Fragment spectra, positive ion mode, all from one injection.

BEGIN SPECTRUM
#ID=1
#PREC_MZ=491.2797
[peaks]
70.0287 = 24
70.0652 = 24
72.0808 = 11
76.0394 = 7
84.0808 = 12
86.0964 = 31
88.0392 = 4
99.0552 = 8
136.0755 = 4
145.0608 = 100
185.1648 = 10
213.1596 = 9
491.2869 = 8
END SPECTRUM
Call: Low-mass fragments fit 145.0608 C5H9N2O3+, 86.0964 C5H12N+, 84.0808 C5H10N+, 70.0652 C4H8N+, 70.0287 C3H4NO+. Often a marker: 86.0964 (leucine or isoleucine immonium), 70.0652 (proline immonium); isomers are possible. Ranked ion formulas (unconfirmed): C24H39N6O3S+ (100% of fragment height). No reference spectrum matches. Retention 4.2 min.

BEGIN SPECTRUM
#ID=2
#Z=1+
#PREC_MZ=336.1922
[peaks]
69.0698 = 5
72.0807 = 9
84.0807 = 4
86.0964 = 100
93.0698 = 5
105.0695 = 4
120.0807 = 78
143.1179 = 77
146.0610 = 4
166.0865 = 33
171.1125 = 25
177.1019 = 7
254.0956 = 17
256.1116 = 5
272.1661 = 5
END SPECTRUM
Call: Tentatively Gly-Leu-Phe, CC(C)CC(NC(=O)CN)C(=O)NC(Cc1ccccc1)C(=O)O or a related isomer (C17H25N3O4, [M+H]+). Retention 4.2 min.
Ranked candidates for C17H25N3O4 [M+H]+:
  29% Gly-Leu-Phe, CC(C)CC(NC(=O)CN)C(=O)NC(Cc1ccccc1)C(=O)O
  5% Gly-Phe-Leu, CC(C)CC(NC(=O)C(Cc1ccccc1)NC(=O)CN)C(=O)O
  5% Gly-Phe-Ile, CCC(C)C(NC(=O)C(Cc1ccccc1)NC(=O)CN)C(=O)O
  5% Gly-Ile-Phe, CCC(C)C(NC(=O)CN)C(=O)NC(Cc1ccccc1)C(=O)O
  56% other

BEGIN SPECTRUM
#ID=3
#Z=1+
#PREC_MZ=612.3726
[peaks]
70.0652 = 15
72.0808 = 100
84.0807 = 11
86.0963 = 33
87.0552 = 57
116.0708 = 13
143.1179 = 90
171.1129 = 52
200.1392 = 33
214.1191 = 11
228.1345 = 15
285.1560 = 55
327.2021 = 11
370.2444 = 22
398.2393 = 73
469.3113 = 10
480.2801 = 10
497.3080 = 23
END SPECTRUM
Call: Likely formula C28H49N7O8 ([M+H]+, ion C28H50N7O8+). Class: Carboxylic acids and derivatives. Retention 4.2 min.

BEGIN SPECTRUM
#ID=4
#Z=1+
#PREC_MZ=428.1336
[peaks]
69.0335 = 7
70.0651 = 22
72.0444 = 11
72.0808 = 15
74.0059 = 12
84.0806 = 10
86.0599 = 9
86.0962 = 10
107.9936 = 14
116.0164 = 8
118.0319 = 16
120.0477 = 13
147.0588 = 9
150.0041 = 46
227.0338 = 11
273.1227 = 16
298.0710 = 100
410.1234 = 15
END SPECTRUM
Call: Neutral losses: H2O to 410.1234. Best ion formula, uncertain: C15H28N2O8PS+. What was isolated is the M+1 isotope of that ion. Retention 4.2 min.

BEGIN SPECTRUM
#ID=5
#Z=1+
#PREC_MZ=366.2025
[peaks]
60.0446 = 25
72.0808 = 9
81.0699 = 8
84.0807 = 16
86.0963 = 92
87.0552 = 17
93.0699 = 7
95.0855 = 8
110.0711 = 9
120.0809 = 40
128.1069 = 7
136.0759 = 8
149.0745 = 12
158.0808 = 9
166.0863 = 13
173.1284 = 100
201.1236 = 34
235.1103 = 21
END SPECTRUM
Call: Tentatively Ser-Leu-Phe, CC(C)CC(NC(=O)C(N)CO)C(=O)NC(Cc1ccccc1)C(=O)O or a related isomer (C18H27N3O5, [M+H]+). Class: Polypeptides. Retention 4.2 min.
Ranked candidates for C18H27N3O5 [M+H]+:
  25% Ser-Leu-Phe, CC(C)CC(NC(=O)C(N)CO)C(=O)NC(Cc1ccccc1)C(=O)O
  7% Ser-Ile-Phe, CCC(C)C(NC(=O)C(N)CO)C(=O)NC(Cc1ccccc1)C(=O)O
  68% other

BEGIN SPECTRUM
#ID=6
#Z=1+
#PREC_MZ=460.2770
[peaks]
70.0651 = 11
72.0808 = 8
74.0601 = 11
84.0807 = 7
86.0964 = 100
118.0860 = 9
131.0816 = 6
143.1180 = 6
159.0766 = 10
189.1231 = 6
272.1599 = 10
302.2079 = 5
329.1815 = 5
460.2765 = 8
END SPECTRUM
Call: Main product ions: 86.0964 C5H12N+, 74.0601 C3H8NO+, 70.0651 C4H8N+. Best ion formula, uncertain: C20H38N5O7+. Retention 4.2 min.

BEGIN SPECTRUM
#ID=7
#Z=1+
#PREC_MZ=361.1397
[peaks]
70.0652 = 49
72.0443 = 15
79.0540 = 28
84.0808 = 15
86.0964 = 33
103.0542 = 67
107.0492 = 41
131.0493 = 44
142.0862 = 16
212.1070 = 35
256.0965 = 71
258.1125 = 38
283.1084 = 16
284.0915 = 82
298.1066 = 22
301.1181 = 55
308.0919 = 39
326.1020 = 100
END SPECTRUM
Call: Neutral losses: H2O + NH3 to 326.1020, C2H4O2 to 301.1181. Best ion formula, uncertain: C18H21N2O6+. A better scan would help confirm this. Retention 4.2 min.

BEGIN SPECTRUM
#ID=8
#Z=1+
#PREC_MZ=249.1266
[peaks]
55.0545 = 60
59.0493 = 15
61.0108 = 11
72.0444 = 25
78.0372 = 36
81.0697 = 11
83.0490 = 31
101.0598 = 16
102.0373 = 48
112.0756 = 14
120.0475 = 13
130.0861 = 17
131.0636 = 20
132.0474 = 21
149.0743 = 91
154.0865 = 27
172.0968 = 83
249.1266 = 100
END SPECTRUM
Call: Likely formula C10H20N2O3S ([M+H]+, ion C10H21N2O3S+). Retention 4.1 min.

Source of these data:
Species: Mus musculus
Acquired on: Q Exactive
Preparation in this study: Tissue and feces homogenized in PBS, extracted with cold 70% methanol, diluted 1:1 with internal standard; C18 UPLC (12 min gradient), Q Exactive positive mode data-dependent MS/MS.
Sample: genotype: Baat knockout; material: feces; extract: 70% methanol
Title: BAAT knockout mouse metabolome
Tags: Mouse, bile acid, BAAT
